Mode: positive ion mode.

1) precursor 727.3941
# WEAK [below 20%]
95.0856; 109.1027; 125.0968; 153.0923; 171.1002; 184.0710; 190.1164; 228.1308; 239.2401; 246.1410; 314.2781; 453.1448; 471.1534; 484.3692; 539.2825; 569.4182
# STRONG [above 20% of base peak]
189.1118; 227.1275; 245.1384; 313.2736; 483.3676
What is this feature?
Tentatively the lipid SQDG 25:1;O2 (C34H62O14S, [M+H]+). Retention time: 7.5 min.
Peaks: 95.0856 C7H11+; 125.0968 C8H13O+; 189.1118 C9H17O4+; 227.1275 C12H19O4+; 245.1384 C12H21O5+; 313.2736 C19H37O3+; 453.1448 C18H29O11S+; 471.1534 C18H31O12S+

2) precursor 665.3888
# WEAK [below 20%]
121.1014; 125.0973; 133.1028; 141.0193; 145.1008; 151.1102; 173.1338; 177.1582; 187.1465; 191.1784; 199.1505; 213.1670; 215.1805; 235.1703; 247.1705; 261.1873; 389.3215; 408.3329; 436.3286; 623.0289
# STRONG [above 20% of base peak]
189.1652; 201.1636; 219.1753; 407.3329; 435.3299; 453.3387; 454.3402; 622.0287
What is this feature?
Tentative composition C36H57O11+. Retention time: 5.7 min.

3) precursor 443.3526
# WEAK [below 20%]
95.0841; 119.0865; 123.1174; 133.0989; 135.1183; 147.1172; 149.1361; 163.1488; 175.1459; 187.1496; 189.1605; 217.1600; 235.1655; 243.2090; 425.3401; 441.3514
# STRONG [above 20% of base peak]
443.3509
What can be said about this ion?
C29H47O3+; most likely C29H46O3 as [M+H]+. No structure assigned. Retention time: 7.3 min.

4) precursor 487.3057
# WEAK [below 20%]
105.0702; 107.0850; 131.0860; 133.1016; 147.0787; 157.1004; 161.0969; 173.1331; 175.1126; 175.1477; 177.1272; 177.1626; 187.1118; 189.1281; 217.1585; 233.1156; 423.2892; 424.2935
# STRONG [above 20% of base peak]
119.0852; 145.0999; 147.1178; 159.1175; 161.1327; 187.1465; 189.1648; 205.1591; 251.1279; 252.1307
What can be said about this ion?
C29H43O6+; most likely C29H42O6 as [M+H]+. No structure assigned. Retention time: 5.7 min.
Peaks: 105.0702 C8H9+; 107.0850 C8H11+; 119.0852 C9H11+; 131.0860 C10H11+; 133.1016 C10H13+; 147.1178 C11H15+; 157.1004 C12H13+; 159.1175 C12H15+; 161.0969 C11H13O+; 161.1327 C12H17+; 173.1331 C13H17+; 175.1126 C12H15O+; 175.1477 C13H19+; 177.1272 C12H17O+; 187.1118 C13H15O+; 189.1281 C13H17O+; 189.1648 C14H21+; 205.1591 C14H21O+; 217.1585 C15H21O+; 251.1279 C14H19O4+; 423.2892 C28H39O3+ loss of CH2O2 + H2O

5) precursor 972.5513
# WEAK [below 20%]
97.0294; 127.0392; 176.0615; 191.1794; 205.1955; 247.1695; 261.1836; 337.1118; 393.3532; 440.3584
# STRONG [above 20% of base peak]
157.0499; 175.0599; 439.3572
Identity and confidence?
Tentatively CC(=O)OC1C(OC2CCC3(C)C(CCC4(C)C3CC=C3C5CC(C)(C)CCC5(C(=O)OC5OC(CO)C(O)C(O)C5O)CCC34C)C2(C)C)OCC(O)C1OC1OC(CO)C(O)C(O)C1O or a related isomer (C49H78O18, [M+NH4]+). Retention time: 5.8 min.
Peaks: 97.0294 C5H5O2+; 127.0392 C6H7O3+; 157.0499 C7H9O4+; 175.0599 C7H11O5+; 205.1955 C15H25+; 247.1695 C16H23O2+; 337.1118 C13H21O10+; 439.3572 C30H47O2+
Structure candidates for C49H78O18 [M+NH4]+, most likely first: CC(=O)OC1C(OC2CCC3(C)C(CCC4(C)C3CC=C3C5CC(C)(C)CCC5(C(=O)OC5OC(CO)C(O)C(O)C5O)CCC34C)C2(C)C)OCC(O)C1OC1OC(CO)C(O)C(O)C1O: 19%; none of these: 81%

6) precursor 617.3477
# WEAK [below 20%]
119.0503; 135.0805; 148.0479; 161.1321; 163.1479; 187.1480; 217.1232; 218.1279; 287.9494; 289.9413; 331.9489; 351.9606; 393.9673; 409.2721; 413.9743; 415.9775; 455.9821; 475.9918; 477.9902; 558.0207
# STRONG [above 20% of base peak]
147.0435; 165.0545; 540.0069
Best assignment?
C38H49O7+; most likely C38H48O7 as [M+H]+. No structure assigned. Retention time: 7.6 min.
Peaks: 147.0435 C9H7O2+; 165.0545 C9H9O3+; 187.1480 C14H19+; 217.1232 C14H17O2+

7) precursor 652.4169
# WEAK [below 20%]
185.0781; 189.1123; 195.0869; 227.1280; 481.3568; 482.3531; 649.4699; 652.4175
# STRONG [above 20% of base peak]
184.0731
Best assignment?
C32H63NO10P+; most likely C32H62NO10P as [M+H]+. No structure assigned. Retention time: 7.5 min.
Peaks: 184.0731 C5H15NO4P+; 189.1123 C9H17O4+; 195.0869 C7H15O6+; 481.3568 C31H47NO3+•; 652.4175 precursor

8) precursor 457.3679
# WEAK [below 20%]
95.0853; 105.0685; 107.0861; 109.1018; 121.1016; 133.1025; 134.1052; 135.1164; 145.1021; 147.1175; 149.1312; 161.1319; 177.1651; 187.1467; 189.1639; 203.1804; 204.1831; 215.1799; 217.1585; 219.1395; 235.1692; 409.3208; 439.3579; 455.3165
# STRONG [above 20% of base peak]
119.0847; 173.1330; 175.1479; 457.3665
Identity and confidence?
C30H49O3+; most likely C30H48O3 as [M+H]+. No structure assigned. Retention time: 7.4 min.
Peaks: 95.0853 C7H11+; 107.0861 C8H11+; 109.1018 C8H13+; 119.0847 C9H11+; 121.1016 C9H13+; 135.1164 C10H15+; 145.1021 C11H13+; 147.1175 C11H15+; 161.1319 C12H17+; 173.1330 C13H17+; 175.1479 C13H19+; 189.1639 C14H21+; 203.1804 C15H23+; 215.1799 C16H23+; 217.1585 C15H21O+; 235.1692 C15H23O2+; 439.3579 C30H47O2+ loss of H2O; 457.3665 precursor

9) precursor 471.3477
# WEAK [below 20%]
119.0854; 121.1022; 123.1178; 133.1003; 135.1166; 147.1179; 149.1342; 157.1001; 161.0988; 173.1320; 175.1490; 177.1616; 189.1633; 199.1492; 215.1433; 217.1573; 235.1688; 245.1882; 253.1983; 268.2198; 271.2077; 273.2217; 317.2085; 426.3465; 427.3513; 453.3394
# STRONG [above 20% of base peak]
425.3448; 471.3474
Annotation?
Tentative composition C30H47O4+. A better scan would help confirm this. Retention time: 7.2 min.

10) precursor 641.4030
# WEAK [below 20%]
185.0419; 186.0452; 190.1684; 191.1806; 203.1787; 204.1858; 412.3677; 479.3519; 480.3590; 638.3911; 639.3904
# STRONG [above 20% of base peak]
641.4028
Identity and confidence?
C36H58NaO8+; most likely C36H58O8 as [M+Na]+. No structure assigned. Retention time: 6.8 min.
Peaks: 185.0419 C6H10NaO5+; 203.1787 C15H23+; 641.4028 precursor
Structure candidates for C36H58O8 [M+Na]+, most likely first: CC1(C)CCC2(C(=O)OC3OC(CO)C(O)C(O)C3O)CCC3(C)C(=CCC4C5(C)CCC(O)C(C)(C)C5CCC43C)C2C1: 8%; Clavaric acid, CC(CCC(O)C(C)(C)O)C1CCC2(C)C3=C(CCC12C)C1(C)CC(OC(=O)CC(C)(O)CC(=O)O)C(=O)C(C)(C)C1CC3: 6%; CC1CCC2(C(=O)OC3OC(CO)C(O)C(O)C3O)CCC3(C)C(=CCC4C5(C)CCCC(C)(C)C5CCC43C)C2C1(C)O: 3%; none of these: 83%

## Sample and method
Source given for the study: food metagenome
Instrument: maXis
Setting: solid material, frozen
Food category: food_source_plant
Extract: ethanol-water (19:1)
Method: C18 reverse phase UHPLC, ESI positive, Bruker maXis impact HD
Material: Tea_leaf_unsweetened
Data set: GFOP - Food - Beverage - Data set 1
